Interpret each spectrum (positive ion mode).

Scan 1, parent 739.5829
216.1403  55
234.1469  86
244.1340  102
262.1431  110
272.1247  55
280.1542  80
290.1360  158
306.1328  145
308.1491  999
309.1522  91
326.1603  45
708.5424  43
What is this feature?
Candidate ion formulas, none certain: C42H79N2O8+ 0.37. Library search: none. It comes off at 10.4 min.

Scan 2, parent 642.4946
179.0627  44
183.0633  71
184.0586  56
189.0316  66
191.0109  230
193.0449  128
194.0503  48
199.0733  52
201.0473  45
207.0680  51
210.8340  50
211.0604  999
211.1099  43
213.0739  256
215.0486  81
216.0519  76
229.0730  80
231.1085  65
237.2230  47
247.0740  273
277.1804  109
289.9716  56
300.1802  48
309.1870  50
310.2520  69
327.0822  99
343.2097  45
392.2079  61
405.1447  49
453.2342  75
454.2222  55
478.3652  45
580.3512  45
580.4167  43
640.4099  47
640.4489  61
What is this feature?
Tentative composition C36H68NO8+. Another ion of the same compound would help confirm this. Estimated probability 0.74. It comes off at 10.4 min.
Annotated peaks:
  211.0604 C10H11O5+
  277.1804 C17H25O3+
  300.1802 C15H26NO5+
  310.2520 C22H32N+
  343.2097 C18H31O6+

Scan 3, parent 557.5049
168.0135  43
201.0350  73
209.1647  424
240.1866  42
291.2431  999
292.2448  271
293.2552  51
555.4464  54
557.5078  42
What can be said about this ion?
Candidate ion formulas, none certain: C36H65N2O2+ 0.09. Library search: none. It comes off at 10.4 min.

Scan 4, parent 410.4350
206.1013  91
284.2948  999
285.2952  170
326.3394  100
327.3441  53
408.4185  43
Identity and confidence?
Likely formula C27H55NO ([M+H]+, ion C27H56NO+). This scan alone may not settle the call. Estimated probability 0.70. It comes off at 10.5 min.
Annotated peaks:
  284.2948 C18H38NO+
Ranked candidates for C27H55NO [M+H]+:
  12% N-nonyloctadecanamide, CCCCCCCCCCCCCCCCCC(=O)NCCCCCCCCC
  88% none of these

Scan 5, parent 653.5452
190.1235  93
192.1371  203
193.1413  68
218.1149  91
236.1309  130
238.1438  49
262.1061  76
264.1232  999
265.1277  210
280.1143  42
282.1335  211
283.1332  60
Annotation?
Tentative composition C38H73N2O6+. Another ion of the same compound would help confirm this. Estimated probability 0.73. It comes off at 10.5 min.
Annotated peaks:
  192.1371 C12H18NO+
  236.1309 C16H16N2+•
  238.1438 C13H20NO3+
  262.1061 C14H16NO4+
  264.1232 C14H18NO4+
  282.1335 C14H20NO5+
  283.1332 C18H19O3+

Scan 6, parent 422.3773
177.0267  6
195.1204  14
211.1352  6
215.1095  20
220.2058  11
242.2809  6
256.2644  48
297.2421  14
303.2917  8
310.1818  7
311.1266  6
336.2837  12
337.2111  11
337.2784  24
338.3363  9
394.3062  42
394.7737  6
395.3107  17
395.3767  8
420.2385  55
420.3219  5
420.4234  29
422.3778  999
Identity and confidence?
Tentative composition C30H48N+. This scan alone may not settle the call. It comes off at 10.5 min.

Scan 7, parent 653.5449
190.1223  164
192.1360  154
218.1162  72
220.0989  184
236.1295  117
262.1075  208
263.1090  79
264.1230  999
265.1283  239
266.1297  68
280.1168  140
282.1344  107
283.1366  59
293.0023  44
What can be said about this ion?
Tentative composition C38H73N2O6+. Another ion of the same compound would help confirm this. Estimated probability 0.60. It comes off at 10.5 min.
Annotated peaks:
  190.1223 C12H16NO+
  236.1295 C16H16N2+•
  262.1075 C14H16NO4+
  264.1230 C14H18NO4+
  280.1168 C14H18NO5+
  282.1344 C14H20NO5+

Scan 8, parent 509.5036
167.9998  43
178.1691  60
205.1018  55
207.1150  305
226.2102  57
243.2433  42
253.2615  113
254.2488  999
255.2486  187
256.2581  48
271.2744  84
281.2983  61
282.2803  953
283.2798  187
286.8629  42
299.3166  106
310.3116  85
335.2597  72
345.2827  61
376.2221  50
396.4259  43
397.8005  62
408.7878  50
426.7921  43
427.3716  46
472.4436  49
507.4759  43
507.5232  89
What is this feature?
Tentative composition C32H65N2O2+. It comes off at 10.6 min.

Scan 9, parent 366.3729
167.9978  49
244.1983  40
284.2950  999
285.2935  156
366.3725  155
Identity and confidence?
Likely formula C24H47NO ([M+H]+, ion C24H48NO+). This scan alone may not settle the call. Estimated probability 0.84. It comes off at 10.5 min.
Annotated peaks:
  284.2950 C18H38NO+ (loss of C6H10)
  366.3725 precursor
Ranked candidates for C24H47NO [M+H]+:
  23% N-cyclohexyloctadecanamide, CCCCCCCCCCCCCCCCCC(=O)NC1CCCCC1
  77% none of these

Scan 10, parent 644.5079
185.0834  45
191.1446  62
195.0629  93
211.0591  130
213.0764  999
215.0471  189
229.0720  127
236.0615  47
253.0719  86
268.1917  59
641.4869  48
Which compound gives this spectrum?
Tentative composition C36H70NO8+. This scan alone may not settle the call. Estimated probability 0.69. It comes off at 10.3 min.
Annotated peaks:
  211.0591 C10H11O5+
  213.0764 C10H13O5+
  268.1917 C15H26NO3+

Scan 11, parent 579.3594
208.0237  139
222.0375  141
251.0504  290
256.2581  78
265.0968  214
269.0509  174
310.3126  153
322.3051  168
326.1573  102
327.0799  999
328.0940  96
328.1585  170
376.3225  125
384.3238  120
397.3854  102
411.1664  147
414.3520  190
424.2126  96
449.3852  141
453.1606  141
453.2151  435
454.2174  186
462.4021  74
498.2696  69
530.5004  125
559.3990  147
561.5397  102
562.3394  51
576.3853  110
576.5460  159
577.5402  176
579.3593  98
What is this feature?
Tentative composition C36H52O4P+. This scan alone may not settle the call. It comes off at 10.6 min.

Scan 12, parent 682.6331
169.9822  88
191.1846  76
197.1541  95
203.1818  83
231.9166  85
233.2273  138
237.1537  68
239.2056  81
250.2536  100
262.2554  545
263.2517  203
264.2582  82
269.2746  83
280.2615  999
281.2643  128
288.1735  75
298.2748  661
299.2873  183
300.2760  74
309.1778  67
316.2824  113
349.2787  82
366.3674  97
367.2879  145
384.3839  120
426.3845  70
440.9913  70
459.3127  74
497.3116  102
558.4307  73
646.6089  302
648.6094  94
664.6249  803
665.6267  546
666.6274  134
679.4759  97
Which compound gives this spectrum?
Ion formula C42H84NO5+; adduct and structure open. This scan alone may not settle the call. It comes off at 10.6 min.

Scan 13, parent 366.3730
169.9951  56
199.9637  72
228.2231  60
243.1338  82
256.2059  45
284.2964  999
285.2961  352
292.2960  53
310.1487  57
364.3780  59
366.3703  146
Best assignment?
Ion formula C24H48NO+; adduct and structure open. This scan alone may not settle the call. It comes off at 10.5 min.

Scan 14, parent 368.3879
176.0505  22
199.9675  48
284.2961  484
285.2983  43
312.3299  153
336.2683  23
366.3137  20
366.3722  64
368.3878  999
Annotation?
Ion formula C24H50NO+; adduct and structure open. This scan alone may not settle the call. It comes off at 10.3 min.

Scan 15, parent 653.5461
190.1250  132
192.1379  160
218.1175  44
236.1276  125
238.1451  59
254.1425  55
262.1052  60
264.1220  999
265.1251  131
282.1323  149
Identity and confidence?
Tentative composition C38H73N2O6+. Another ion of the same compound would help confirm this. Estimated probability 0.69. It comes off at 10.6 min.
Annotated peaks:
  192.1379 C12H18NO+
  218.1175 C13H16NO2+
  236.1276 C13H18NO3+
  264.1220 C14H18NO4+
  282.1323 C14H20NO5+

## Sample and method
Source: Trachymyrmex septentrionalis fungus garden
Instrument: maXis
This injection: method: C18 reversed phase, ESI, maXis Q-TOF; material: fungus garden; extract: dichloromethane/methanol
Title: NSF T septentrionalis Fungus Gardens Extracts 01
